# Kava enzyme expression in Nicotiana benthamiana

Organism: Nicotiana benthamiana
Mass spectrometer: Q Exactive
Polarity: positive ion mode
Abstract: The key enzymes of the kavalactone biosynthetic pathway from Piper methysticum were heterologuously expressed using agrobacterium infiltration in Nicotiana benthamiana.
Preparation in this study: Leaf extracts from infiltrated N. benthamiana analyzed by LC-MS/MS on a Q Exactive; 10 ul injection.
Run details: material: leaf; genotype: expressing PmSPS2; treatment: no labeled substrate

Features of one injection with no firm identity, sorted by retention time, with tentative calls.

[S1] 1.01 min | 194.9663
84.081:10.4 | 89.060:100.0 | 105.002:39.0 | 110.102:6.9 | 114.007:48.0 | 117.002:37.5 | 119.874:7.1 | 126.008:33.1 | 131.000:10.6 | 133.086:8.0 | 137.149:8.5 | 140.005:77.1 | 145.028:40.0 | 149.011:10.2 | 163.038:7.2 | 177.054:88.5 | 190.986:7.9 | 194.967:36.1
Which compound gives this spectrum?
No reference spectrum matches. Formula: undetermined.

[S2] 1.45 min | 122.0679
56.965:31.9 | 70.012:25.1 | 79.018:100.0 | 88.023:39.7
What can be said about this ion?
The ion is C8H9O+. The selected precursor is its M+1 isotope peak. (p = 0.93)

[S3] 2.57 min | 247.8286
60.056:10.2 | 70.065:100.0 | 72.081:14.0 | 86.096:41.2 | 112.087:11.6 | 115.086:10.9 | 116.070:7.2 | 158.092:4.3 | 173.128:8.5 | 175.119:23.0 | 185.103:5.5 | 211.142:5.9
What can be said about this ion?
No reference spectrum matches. Formula: undetermined.

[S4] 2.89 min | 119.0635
60.045:4.2 | 74.006:13.4 [C2H4NS+ loss of C2H7N] | 88.021:100.0 [C3H6NS+ loss of CH5N] | 119.064:6.0 [C4H11N2S+ precursor]
Annotation?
[M+H]+ of C4H10N2S; best candidate, uncertain: 1,1,3-Trimethyl-2-thiourea, CNC(=S)N(C)C. Likely class: Thioureas. (p = 0.60).
Ranked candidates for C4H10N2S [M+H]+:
1,1,3-Trimethyl-2-thiourea, CNC(=S)N(C)C 0.60
something else 0.40

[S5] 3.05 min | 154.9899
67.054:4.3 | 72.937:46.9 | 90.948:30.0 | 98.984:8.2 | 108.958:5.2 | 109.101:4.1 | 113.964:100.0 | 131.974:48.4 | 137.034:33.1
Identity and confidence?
Reads as inorganic or metal-containing ion. (p = 0.80)

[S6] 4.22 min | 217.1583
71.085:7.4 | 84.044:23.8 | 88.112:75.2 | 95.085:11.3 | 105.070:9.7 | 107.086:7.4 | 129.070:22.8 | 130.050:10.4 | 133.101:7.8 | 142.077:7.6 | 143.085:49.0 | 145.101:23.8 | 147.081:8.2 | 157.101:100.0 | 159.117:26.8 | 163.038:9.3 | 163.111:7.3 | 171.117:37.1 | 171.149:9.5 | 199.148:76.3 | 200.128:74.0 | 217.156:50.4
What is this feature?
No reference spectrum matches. Formula: undetermined. Neutral losses: H2O to 199.148, C2H6O to 171.117. Low-mass fragments fit 171.117 C13H15+, 163.111 C11H15O+, 159.117 C12H15+, 157.101 C12H13+, 145.101 C11H13+, 143.085 C11H11+, 133.101 C10H13+, 129.070 C10H9+, 107.086 C8H11+, 105.070 C8H9+, 95.085 C7H11+, 71.085 C5H11+.

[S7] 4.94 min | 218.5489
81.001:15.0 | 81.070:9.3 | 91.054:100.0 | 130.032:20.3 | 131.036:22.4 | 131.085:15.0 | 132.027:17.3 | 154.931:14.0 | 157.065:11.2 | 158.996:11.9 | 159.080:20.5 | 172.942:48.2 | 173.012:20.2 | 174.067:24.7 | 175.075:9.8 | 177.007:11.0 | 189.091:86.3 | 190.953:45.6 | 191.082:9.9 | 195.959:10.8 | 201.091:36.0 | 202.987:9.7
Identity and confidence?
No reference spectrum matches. Formula: undetermined.

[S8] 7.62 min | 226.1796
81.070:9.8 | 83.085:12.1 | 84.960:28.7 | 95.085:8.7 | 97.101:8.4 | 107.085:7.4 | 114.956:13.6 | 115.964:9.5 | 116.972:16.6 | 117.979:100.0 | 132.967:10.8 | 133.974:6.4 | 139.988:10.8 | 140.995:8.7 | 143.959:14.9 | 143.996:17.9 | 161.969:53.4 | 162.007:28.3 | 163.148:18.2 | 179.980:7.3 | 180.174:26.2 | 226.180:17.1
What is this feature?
The ion is C13H24NO2+. This ion alone may not settle the call. Much of the strong signal is not assigned to this ion.

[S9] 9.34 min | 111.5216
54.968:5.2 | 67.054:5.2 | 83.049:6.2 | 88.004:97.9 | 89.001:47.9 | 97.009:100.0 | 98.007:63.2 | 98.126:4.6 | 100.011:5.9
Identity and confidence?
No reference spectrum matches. Formula: undetermined.

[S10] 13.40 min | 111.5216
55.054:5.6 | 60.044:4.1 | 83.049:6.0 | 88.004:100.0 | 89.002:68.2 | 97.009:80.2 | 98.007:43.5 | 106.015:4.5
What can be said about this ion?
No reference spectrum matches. Formula: undetermined.

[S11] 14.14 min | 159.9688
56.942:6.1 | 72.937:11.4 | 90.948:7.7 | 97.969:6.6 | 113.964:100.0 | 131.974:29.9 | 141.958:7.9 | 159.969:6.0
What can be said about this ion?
Reads as inorganic or metal-containing ion. (p = 0.80)
